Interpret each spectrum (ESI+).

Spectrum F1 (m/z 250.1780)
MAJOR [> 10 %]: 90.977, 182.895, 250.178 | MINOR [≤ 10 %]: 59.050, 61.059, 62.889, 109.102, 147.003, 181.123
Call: Composition C13H25NNaO2+; not identified further. This ion alone may not settle the call. It comes off at 6.8 min.

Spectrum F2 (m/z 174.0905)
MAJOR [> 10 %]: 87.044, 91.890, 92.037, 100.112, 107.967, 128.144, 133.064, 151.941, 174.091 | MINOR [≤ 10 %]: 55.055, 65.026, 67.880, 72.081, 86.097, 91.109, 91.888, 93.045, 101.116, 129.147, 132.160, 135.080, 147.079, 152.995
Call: Mass differences fit HCN to 147.079. Low-mass fragments fit 100.112 C6H14N+, 86.097 C5H12N+, 72.081 C4H10N+, 55.055 C4H7+. No formula scored well. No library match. It comes off at 6.6 min.

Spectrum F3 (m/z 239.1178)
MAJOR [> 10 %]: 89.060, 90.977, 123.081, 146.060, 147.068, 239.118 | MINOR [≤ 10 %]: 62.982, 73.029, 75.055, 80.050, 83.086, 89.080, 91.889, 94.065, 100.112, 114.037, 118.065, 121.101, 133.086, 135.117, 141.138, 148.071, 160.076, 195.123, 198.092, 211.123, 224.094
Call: Ion formula probably C15H15N2O+. The call may need more than this one scan. Estimated probability 0.84. It comes off at 6.6 min.
Fragment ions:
  75.055: C2H7N2O+
  80.050: C5H6N+
  94.065: C6H8N+
  118.065: C8H8N+
  123.081: C8H11O+
  146.060: C9H8NO+
  147.068: C9H9NO+•
  160.076: C10H10NO+
  198.092: C13H12NO+
  211.123: C14H15N2+
  239.118: precursor

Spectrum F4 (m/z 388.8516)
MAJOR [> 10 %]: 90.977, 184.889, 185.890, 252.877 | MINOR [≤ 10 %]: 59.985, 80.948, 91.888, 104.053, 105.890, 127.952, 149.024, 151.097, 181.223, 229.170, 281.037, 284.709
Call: Likely inorganic or metal-containing ion. Estimated probability 0.80. It comes off at 6.6 min.

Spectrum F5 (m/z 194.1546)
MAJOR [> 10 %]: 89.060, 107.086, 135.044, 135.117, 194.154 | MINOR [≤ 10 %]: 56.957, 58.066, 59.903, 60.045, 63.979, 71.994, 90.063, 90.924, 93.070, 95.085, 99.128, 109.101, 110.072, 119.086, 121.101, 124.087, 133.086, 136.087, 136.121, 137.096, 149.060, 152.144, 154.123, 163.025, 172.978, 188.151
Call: Ion formula probably C12H20NO+. This scan alone may not settle the call. Estimated probability 0.83. It comes off at 6.7 min.
Fragment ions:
  58.066: C3H8N+
  60.045: C2H6NO+
  93.070: C7H9+
  107.086: C8H11+
  135.117: C10H15+
  152.144: C10H18N+
  194.154: precursor

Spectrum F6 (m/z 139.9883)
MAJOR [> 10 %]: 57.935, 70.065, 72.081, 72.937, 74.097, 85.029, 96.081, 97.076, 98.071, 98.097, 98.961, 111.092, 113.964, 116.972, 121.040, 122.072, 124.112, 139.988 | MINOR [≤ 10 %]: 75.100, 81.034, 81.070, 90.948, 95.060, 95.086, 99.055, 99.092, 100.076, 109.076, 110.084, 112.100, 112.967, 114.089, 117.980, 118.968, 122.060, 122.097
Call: Likely inorganic or metal-containing ion. This scan alone may not settle the call. Estimated probability 0.78. It comes off at 6.5 min.

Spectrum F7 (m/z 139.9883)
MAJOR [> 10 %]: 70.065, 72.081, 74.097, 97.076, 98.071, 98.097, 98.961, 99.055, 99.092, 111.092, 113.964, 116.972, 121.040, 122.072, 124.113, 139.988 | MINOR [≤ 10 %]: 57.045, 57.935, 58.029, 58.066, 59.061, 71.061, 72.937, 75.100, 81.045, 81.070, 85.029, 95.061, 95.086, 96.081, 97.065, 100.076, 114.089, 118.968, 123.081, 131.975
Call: Likely inorganic or metal-containing ion. This scan alone may not settle the call. Estimated probability 0.78. It comes off at 6.7 min.

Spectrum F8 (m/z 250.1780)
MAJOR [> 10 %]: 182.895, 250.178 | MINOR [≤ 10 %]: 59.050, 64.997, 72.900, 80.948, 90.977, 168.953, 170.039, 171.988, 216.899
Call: Composition C13H25NNaO2+; not identified further. This ion alone may not settle the call. It comes off at 6.6 min.

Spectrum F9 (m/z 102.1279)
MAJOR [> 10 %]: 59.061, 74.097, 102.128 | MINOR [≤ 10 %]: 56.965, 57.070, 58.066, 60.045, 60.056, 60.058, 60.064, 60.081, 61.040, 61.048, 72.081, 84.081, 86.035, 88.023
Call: Composition C6H16N+; not identified further. It comes off at 6.7 min.

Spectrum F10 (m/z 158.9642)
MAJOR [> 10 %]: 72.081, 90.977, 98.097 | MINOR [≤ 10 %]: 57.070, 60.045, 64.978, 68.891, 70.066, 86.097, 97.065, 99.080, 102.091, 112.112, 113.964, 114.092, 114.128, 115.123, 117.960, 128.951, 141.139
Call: Likely inorganic or metal-containing ion. This scan alone may not settle the call. Estimated probability 0.78. It comes off at 6.5 min.

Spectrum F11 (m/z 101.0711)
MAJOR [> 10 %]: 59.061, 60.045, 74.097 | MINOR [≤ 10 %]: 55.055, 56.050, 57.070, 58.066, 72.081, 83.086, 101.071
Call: C4H9N2O+; most likely C4H8N2O as [M+H]+. No structure assigned. Estimated probability 0.79. It comes off at 6.8 min.
Fragment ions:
  59.061: C2H7N2+
  60.045: C2H6NO+
  101.071: precursor
Structure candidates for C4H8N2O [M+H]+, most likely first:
  N-(1-aminoethenyl)acetamide, C=C(N)NC(C)=O 0.19
  N-(methyliminomethyl)acetamide, CN=CNC(C)=O 0.07
  none of these 0.74

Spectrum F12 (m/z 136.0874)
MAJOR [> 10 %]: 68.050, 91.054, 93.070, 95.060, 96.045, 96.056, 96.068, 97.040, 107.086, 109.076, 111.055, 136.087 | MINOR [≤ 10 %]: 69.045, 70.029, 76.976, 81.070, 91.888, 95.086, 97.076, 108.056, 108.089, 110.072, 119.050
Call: Ion formula probably C7H10N3+. It comes off at 6.8 min.

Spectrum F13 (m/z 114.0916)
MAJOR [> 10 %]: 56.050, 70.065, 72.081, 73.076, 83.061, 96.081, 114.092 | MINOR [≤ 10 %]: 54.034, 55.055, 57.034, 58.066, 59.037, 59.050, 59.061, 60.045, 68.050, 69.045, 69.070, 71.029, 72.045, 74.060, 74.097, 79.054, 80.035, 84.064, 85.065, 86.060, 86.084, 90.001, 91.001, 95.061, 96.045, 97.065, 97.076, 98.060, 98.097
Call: C6H12NO+; most likely C6H11NO as [M+H]+. No structure assigned. Estimated probability 0.76. It comes off at 6.7 min.
Fragment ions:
  54.034: C3H4N+
  55.055: C4H7+
  56.050: C3H6N+
  57.034: C3H5O+
  58.066: C3H8N+
  60.045: C2H6NO+
  68.050: C4H6N+
  69.070: C5H9+
  70.065: C4H8N+
  72.045: C3H6NO+
  72.081: C4H10N+
  74.060: C3H8NO+
  79.054: C6H7+
  86.060: C4H8NO+
  96.081: C6H10N+
  97.065: C6H9O+
  98.060: C5H8NO+
  114.092: precursor

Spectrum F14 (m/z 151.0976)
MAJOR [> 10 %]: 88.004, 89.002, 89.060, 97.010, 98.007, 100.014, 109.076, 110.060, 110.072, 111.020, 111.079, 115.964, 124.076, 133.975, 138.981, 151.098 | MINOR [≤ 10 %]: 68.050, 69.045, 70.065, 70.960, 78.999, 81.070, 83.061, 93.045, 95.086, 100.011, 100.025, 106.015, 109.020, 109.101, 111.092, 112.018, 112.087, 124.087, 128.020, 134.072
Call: Composition C7H11N4+; not identified further. This scan alone may not settle the call. Much of the strong signal is not assigned to this ion. It comes off at 6.7 min.

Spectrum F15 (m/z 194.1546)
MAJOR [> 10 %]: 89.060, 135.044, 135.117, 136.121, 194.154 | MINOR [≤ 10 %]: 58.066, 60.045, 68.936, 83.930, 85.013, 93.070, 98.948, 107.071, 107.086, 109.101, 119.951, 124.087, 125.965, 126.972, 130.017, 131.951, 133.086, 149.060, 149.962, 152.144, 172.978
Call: Ion formula probably C12H20NO+. The call may need more than this one scan. Estimated probability 0.73. It comes off at 6.5 min.
Fragment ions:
  58.066: C3H8N+
  60.045: C2H6NO+
  93.070: C7H9+
  107.086: C8H11+
  135.117: C10H15+
  152.144: C10H18N+
  194.154: precursor

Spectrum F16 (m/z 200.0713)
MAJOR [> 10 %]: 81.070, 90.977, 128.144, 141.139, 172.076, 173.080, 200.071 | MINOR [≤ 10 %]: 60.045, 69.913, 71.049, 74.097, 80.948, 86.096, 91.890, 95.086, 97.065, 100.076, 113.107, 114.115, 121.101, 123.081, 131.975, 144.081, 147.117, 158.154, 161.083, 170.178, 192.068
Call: Mass differences fit CO to 172.076. Low-mass fragments fit 144.081 C10H10N+, 123.081 C8H11O+. No formula scored well. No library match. It comes off at 6.8 min.

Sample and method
Source: Homo sapiens
Instrument: Q Exactive
Preparation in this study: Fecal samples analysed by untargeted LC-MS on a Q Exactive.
Clinical group: inflammatory bowel disease
Material: feces
Dataset: IBD Stool Samples Metabolomics
MassIVE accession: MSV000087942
